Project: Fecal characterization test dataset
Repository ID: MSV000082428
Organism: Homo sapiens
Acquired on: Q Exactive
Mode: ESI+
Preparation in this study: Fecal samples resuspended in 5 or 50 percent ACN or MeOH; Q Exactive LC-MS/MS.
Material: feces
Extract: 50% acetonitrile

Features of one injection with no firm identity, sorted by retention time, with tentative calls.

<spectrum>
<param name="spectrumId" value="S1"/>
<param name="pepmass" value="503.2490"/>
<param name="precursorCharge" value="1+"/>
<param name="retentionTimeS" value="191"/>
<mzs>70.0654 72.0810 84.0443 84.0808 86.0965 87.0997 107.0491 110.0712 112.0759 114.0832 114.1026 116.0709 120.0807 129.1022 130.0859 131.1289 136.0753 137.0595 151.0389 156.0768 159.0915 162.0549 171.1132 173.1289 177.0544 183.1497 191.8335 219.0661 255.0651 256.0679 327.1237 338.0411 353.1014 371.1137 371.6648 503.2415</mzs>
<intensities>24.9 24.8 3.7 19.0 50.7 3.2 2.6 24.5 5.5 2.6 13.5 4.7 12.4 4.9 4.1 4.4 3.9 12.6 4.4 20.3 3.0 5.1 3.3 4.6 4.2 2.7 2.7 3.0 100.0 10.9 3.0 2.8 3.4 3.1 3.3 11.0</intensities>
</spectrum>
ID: Low-mass fragments fit 156.0768 C6H10N3O2+, 120.0807 C8H10N+, 114.1026 C5H12N3+, 112.0759 C6H10NO+, 110.0712 C5H8N3+, 86.0965 C5H12N+, 84.0808 C5H10N+, 72.0810 C4H10N+, 70.0654 C4H8N+. Formula candidates: C25H35N4O7+ 0.23.

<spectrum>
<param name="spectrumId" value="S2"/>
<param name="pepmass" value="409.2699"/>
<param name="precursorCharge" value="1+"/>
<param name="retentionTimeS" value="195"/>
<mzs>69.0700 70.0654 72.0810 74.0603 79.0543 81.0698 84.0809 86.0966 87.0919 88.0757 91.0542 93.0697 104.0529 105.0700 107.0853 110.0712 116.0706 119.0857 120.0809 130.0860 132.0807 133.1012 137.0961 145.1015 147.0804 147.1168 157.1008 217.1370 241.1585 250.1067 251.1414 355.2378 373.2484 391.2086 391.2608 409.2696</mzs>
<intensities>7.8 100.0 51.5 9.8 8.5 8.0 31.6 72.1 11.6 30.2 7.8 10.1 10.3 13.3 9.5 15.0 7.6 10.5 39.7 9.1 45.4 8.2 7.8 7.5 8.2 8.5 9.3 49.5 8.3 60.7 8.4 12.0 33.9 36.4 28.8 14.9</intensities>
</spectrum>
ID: Mass differences fit H2O to 391.2608, 2 H2O to 373.2484, 3 H2O to 355.2378. Low-mass fragments fit 157.1008 C12H13+, 147.1168 C11H15+, 145.1015 C11H13+, 137.0961 C9H13O+, 133.1012 C10H13+, 132.0807 C9H10N+, 130.0860 C6H12NO2+, 120.0809 C8H10N+, 119.0857 C9H11+, 116.0706 C5H10NO2+, 110.0712 C5H8N3+, 107.0853 C8H11+, 105.0700 C8H9+, 93.0697 C7H9+, 91.0542 C7H7+, 88.0757 C4H10NO+, 87.0919 C4H11N2+, 86.0966 C5H12N+, 84.0809 C5H10N+, 81.0698 C6H9+, 79.0543 C6H7+, 74.0603 C3H8NO+, 72.0810 C4H10N+, 70.0654 C4H8N+, 69.0700 C5H9+. Formula candidates: C22H37N2O5+ 0.34.

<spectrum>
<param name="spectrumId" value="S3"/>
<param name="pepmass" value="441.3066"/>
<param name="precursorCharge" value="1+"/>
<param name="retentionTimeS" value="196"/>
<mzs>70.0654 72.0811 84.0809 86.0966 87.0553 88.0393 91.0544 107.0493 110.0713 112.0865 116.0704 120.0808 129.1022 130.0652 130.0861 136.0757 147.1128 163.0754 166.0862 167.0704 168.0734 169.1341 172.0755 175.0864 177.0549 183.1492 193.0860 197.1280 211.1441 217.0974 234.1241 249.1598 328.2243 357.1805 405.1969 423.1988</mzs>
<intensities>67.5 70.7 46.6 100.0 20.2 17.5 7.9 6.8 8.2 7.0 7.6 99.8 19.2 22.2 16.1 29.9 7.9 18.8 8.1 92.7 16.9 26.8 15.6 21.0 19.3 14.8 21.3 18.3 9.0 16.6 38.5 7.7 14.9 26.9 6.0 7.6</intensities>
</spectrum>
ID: Likely formula C22H40N4O5 ([M+H]+, ion C22H41N4O5+). This scan alone may not settle the call.
Annotated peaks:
70.0654 C4H8N+
72.0811 C4H10N+
84.0809 C5H10N+
86.0966 C5H12N+
87.0553 C3H7N2O+
88.0393 C3H6NO2+
91.0544 C7H7+
107.0493 C7H7O+
110.0713 C5H8N3+
112.0865 C5H10N3+
116.0704 C5H10NO2+
120.0808 C8H10N+
129.1022 C6H13N2O+
130.0652 C9H8N+
130.0861 C6H12NO2+
136.0757 C8H10NO+
147.1128 C6H15N2O2+
163.0754 C10H11O2+
166.0862 C9H12NO2+
167.0704 C9H11O3+
169.1341 C9H17N2O+
172.0755 C11H10NO+
175.0864 C10H11N2O+
177.0549 C10H9O3+
183.1492 C10H19N2O+
193.0860 C11H13O3+
197.1280 C10H17N2O2+
211.1441 C11H19N2O2+
217.0974 C12H13N2O2+
234.1241 C12H16N3O2+
249.1598 C14H21N2O2+

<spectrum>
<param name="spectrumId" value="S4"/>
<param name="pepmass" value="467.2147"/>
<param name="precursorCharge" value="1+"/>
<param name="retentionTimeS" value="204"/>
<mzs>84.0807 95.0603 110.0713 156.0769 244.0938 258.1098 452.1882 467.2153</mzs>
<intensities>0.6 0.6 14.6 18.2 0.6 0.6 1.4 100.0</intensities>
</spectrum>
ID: Composition C24H32N2NaO6+; not identified further. Another ion of the same compound would help confirm this.

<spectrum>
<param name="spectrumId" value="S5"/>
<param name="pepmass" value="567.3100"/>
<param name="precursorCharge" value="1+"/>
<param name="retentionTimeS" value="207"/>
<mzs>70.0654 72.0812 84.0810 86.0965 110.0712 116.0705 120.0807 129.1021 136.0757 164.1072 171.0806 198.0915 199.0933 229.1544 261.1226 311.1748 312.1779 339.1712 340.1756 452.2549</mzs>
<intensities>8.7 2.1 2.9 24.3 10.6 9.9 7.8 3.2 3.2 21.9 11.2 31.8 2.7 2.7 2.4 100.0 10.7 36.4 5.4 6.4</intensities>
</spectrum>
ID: Low-mass fragments fit 164.1072 C10H14NO+, 120.0807 C8H10N+, 116.0705 C5H10NO2+, 110.0712 C5H8N3+, 86.0965 C5H12N+, 70.0654 C4H8N+. Formula candidates: C30H43N6O3S+ 0.08.

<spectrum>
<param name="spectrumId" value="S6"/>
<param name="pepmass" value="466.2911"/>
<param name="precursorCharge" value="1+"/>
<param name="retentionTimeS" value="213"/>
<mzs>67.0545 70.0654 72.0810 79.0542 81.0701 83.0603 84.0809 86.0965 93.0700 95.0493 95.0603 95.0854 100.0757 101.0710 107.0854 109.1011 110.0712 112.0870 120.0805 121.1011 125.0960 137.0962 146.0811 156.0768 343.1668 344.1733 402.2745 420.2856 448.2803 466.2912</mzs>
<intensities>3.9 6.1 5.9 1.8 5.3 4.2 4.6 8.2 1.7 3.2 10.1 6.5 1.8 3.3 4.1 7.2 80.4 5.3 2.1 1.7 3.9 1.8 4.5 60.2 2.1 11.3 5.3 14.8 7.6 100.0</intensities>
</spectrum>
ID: Mass differences fit CH2O2 to 420.2856. Formula candidates: C24H40N3O6+ 0.89. Top candidate: [M+H]+ of C24H39N3O6. Under C24H40N3O6+: assigned ions: 448.2803 C24H38N3O5+, 420.2856 C23H38N3O4+, 402.2745 C23H36N3O3+, 156.0768 C6H10N3O2+, 146.0811 C6H12NO3+, 125.0960 C8H13O+, 112.0870 C5H10N3+, 110.0712 C5H8N3+, 109.1011 C8H13+, 107.0854 C8H11+, 101.0710 C4H9N2O+, 95.0854 C7H11+, 95.0603 C5H7N2+, 86.0965 C5H12N+, 84.0809 C5H10N+, 83.0603 C4H7N2+, 81.0701 C6H9+, 72.0810 C4H10N+, 70.0654 C4H8N+, 67.0545 C5H7+.

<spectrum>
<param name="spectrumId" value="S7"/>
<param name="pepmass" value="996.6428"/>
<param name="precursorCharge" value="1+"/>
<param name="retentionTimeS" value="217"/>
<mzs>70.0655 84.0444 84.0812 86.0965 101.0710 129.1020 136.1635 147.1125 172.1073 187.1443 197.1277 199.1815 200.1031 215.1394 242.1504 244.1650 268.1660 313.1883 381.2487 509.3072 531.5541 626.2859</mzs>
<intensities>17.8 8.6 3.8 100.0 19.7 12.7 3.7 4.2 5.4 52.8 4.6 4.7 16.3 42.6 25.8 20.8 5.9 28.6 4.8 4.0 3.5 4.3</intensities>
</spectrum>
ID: Low-mass fragments fit 172.1073 C7H14N3O2+, 129.1020 C6H13N2O+, 101.0710 C4H9N2O+, 86.0965 C5H12N+, 84.0444 C4H6NO+, 70.0655 C4H8N+.

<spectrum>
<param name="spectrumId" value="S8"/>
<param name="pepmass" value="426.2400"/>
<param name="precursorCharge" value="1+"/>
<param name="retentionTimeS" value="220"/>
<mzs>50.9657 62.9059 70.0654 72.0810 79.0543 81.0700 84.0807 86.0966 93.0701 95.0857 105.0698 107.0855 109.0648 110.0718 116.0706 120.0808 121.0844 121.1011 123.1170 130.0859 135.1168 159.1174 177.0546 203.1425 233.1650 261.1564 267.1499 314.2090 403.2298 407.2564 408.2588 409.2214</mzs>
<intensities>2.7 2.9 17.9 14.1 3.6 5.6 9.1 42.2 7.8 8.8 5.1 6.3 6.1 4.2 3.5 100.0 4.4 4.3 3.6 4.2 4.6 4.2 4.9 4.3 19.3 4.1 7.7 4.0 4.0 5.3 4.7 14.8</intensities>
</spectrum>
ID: Tentatively Leu-Phe-Phe, CC(C)CC(N)C(=O)NC(Cc1ccccc1)C(=O)NC(Cc1ccccc1)C(=O)O or a related isomer (C24H31N3O4, [M+H]+).
Structure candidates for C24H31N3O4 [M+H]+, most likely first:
Phe-Leu-Phe, CC(C)CC(NC(=O)C(N)Cc1ccccc1)C(=O)NC(Cc1ccccc1)C(=O)O, p=25%
Leu-Phe-Phe, CC(C)CC(N)C(=O)NC(Cc1ccccc1)C(=O)NC(Cc1ccccc1)C(=O)O, p=14%
Phe-Phe-Leu, CC(C)CC(NC(=O)C(Cc1ccccc1)NC(=O)C(N)Cc1ccccc1)C(=O)O, p=4%
Phe-Ile-Phe, CCC(C)C(NC(=O)C(N)Cc1ccccc1)C(=O)NC(Cc1ccccc1)C(=O)O, p=3%
not listed, p=54%
Annotated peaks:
70.0654 C4H8N+
72.0810 C4H10N+
81.0700 C6H9+
84.0807 C5H10N+
86.0966 C5H12N+
93.0701 C7H9+
95.0857 C7H11+
105.0698 C8H9+
107.0855 C8H11+
109.0648 C7H9O+
110.0718 C5H8N3+
120.0808 C8H10N+
121.1011 C9H13+
130.0859 C6H12NO2+
135.1168 C10H15+
159.1174 C12H15+
177.0546 C10H9O3+
203.1425 C14H19O+
233.1650 C14H21N2O+
267.1499 C17H19N2O+

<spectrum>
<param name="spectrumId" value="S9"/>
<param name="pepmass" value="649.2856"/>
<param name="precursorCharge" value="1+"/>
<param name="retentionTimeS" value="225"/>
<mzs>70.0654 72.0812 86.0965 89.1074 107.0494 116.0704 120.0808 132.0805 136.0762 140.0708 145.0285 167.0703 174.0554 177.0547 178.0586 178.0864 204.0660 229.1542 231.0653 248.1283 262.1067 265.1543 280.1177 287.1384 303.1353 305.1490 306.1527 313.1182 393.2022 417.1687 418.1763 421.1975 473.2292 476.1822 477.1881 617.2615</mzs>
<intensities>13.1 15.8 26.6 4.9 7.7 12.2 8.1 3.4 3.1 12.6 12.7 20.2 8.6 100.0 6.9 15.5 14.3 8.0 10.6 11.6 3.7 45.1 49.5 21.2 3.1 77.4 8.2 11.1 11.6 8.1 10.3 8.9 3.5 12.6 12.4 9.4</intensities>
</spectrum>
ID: Low-mass fragments fit 140.0708 C7H10NO2+, 120.0808 C8H10N+, 116.0704 C5H10NO2+, 107.0494 C7H7O+, 86.0965 C5H12N+, 72.0812 C4H10N+, 70.0654 C4H8N+. Formula candidates: C34H41N4O9+ 0.10.

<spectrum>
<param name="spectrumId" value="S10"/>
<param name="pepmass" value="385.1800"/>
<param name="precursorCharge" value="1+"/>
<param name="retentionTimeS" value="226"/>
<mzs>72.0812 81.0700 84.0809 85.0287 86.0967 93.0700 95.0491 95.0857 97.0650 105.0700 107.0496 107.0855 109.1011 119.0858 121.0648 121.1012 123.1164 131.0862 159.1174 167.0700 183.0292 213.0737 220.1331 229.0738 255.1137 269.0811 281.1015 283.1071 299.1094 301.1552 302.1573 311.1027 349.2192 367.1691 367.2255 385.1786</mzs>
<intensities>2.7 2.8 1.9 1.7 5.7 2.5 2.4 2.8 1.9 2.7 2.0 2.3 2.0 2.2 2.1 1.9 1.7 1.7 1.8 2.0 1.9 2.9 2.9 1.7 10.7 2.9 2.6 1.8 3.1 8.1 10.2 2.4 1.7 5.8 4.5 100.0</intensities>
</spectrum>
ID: Mass differences fit H2O to 367.1691. Low-mass fragments fit 159.1174 C12H15+, 131.0862 C10H11+, 123.1164 C9H15+, 121.1012 C9H13+, 121.0648 C8H9O+, 119.0858 C9H11+, 109.1011 C8H13+, 107.0855 C8H11+, 107.0496 C7H7O+, 105.0700 C8H9+, 97.0650 C6H9O+, 95.0857 C7H11+, 95.0491 C6H7O+, 93.0700 C7H9+, 86.0967 C5H12N+, 85.0287 C4H5O2+, 84.0809 C5H10N+, 81.0700 C6H9+, 72.0812 C4H10N+.

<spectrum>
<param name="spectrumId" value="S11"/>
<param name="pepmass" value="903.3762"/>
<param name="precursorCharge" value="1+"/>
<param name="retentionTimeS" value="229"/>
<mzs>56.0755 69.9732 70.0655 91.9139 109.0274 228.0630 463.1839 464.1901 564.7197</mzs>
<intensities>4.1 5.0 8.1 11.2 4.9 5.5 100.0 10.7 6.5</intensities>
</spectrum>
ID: [2M+Na]+ of C24H28N2O6; best candidate, uncertain: Diferuloyl putrescine, COc1cc(C=CC(=O)NCCCCNC(=O)C=Cc2ccc(O)c(OC)c2)ccc1O. Another ion of the same compound would help confirm this.
Annotated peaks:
70.0655 C4H8N+
228.0630 C11H11NNaO3+

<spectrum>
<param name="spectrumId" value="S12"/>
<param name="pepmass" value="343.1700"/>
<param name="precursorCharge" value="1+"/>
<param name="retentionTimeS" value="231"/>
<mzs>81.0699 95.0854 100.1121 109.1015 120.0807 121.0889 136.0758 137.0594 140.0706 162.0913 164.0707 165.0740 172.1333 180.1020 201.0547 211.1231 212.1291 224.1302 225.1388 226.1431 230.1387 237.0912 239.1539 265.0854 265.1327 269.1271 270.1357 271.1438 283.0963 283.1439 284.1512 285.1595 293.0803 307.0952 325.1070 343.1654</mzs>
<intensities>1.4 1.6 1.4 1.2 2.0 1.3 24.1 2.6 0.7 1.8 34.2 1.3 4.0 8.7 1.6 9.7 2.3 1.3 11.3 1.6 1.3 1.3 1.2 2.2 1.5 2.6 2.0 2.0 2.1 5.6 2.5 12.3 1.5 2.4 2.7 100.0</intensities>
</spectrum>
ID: Low-mass fragments fit 172.1333 C9H18NO2+, 136.0758 C8H10NO+, 120.0807 C8H10N+.

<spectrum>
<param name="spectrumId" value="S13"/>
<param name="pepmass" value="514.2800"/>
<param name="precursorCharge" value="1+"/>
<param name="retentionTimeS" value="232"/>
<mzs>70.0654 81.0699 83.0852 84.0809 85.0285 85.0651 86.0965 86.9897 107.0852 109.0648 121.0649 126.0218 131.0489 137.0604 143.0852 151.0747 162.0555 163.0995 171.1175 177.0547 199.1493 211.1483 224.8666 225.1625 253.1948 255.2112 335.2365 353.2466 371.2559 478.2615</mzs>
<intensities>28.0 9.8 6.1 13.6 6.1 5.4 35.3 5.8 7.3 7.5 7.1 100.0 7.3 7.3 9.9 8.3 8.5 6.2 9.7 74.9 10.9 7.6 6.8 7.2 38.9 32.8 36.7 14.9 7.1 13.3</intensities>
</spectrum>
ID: Likely formula C26H43NO7S ([M+H]+, ion C26H44NO7S+). This scan alone may not settle the call.
Structure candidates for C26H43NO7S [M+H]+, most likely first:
CC(=CCC(=O)NCCS(=O)(=O)O)C1CCC2C3C(O)C(O)C4CC(O)CCC4(C)C3CCC12C (in silico), p=12%
CC(=CCC(=O)NCCS(=O)(=O)O)C1CCC2C3C(O)CC4CC(O)CCC4(C)C3CC(O)C12C (in silico), p=3%
not listed, p=85%
Annotated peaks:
70.0654 C4H8N+
81.0699 C6H9+
83.0852 C6H11+
84.0809 C5H10N+
85.0285 C4H5O2+
85.0651 C5H9O+
86.0965 C5H12N+
86.9897 C3H3OS+
107.0852 C8H11+
109.0648 C7H9O+
121.0649 C8H9O+
126.0218 C2H8NO3S+
131.0489 C9H7O+
137.0604 C8H9O2+
143.0852 C11H11+
151.0747 C9H11O2+
162.0555 C9H8NO2+
171.1175 C13H15+
177.0547 C10H9O3+
211.1483 C16H19+
253.1948 C19H25+
255.2112 C19H27+
335.2365 C24H31O+
353.2466 C24H33O2+
478.2615 C26H40NO5S+

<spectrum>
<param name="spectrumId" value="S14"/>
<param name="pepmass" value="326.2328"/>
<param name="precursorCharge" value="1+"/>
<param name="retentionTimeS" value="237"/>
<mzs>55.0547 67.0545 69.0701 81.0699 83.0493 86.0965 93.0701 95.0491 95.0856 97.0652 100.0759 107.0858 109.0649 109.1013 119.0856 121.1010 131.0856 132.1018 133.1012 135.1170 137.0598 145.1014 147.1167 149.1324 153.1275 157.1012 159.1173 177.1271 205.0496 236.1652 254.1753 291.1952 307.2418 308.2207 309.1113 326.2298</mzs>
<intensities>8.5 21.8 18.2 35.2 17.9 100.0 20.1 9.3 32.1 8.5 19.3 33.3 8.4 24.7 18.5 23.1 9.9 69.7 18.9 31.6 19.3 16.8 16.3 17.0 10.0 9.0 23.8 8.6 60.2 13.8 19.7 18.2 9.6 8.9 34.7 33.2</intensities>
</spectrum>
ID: Best ion formula, uncertain: C18H32NO4+.
Annotated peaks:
55.0547 C4H7+
67.0545 C5H7+
69.0701 C5H9+
81.0699 C6H9+
83.0493 C5H7O+
86.0965 C5H12N+
93.0701 C7H9+
95.0491 C6H7O+
95.0856 C7H11+
97.0652 C6H9O+
100.0759 C5H10NO+
107.0858 C8H11+
109.0649 C7H9O+
109.1013 C8H13+
119.0856 C9H11+
121.1010 C9H13+
131.0856 C10H11+
132.1018 C6H14NO2+
133.1012 C10H13+
135.1170 C10H15+
137.0598 C8H9O2+
145.1014 C11H13+
147.1167 C11H15+
149.1324 C11H17+
153.1275 C10H17O+
157.1012 C12H13+
159.1173 C12H15+
177.1271 C12H17O+
236.1652 C14H22NO2+
254.1753 C14H24NO3+
291.1952 C18H27O3+
326.2298 C18H32NO4+ precursor

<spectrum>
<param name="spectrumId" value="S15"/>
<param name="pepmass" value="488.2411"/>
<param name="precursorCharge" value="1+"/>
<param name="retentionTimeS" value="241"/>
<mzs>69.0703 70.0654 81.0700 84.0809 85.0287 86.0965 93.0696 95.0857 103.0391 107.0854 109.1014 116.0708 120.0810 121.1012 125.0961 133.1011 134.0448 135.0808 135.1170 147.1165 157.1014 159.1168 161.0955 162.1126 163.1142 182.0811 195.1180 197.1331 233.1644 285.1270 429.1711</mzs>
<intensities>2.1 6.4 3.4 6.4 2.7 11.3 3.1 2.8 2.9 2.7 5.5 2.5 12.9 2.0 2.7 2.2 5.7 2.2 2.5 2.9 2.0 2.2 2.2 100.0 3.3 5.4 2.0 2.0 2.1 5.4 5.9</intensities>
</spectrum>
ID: Low-mass fragments fit 162.1126 C7H16NO3+, 120.0810 C8H10N+, 109.1014 C8H13+, 86.0965 C5H12N+, 84.0809 C5H10N+, 70.0654 C4H8N+. Formula candidates: C30H34NO5+ 0.15.

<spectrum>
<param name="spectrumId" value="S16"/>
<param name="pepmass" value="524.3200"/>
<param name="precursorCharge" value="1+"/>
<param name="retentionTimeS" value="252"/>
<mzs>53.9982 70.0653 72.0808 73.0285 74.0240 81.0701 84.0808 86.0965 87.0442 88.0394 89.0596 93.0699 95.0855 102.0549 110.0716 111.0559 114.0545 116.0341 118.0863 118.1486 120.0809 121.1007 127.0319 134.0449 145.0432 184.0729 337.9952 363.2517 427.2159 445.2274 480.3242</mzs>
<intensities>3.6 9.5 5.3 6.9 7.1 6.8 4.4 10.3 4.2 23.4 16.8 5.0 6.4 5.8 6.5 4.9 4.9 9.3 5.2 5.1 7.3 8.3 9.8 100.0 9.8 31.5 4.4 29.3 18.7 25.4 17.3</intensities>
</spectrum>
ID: Low-mass fragments fit 121.1007 C9H13+, 120.0809 C8H10N+, 118.0863 C5H12NO2+, 116.0341 C4H6NO3+, 102.0549 C4H8NO2+, 95.0855 C7H11+, 89.0596 C4H9O2+, 88.0394 C3H6NO2+, 86.0965 C5H12N+, 81.0701 C6H9+, 74.0240 C2H4NO2+, 73.0285 C3H5O2+, 72.0808 C4H10N+, 70.0653 C4H8N+. Formula candidates: C28H46NO8+ 0.14. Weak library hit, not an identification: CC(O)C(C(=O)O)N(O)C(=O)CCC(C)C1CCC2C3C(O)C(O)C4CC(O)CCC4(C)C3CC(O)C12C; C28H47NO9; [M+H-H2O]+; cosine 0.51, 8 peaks.
